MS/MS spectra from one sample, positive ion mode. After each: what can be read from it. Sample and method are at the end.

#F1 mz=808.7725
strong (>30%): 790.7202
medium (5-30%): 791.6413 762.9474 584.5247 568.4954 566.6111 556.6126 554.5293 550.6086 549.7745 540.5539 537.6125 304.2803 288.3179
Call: Best ion formula, uncertain: C51H102NO5+. Retention time: 28.7 min.

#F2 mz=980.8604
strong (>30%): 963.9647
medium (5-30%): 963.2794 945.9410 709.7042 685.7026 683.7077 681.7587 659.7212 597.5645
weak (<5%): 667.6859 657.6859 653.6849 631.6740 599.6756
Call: Best ion formula, uncertain: C63H114NO6+. Much of the strong signal is not assigned to this ion. Retention time: 28.7 min.

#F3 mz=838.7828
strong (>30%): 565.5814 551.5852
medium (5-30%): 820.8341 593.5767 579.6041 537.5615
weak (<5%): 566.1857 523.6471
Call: Best ion formula, uncertain: C52H104NO6+. Retention time: 28.7 min.

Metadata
Source given for the study: soil microbial community
MS platform: LTQ Orbitrap Velos Pro
Preparation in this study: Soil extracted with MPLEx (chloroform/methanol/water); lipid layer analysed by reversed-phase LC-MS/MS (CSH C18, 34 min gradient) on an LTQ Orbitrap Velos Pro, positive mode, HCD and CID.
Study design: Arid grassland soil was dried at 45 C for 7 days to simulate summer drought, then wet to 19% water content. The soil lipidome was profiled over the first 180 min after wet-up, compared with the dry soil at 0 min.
Material: arid grassland soil
Method: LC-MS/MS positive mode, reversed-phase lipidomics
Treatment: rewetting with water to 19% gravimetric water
Time: 90 min after wet-up
Data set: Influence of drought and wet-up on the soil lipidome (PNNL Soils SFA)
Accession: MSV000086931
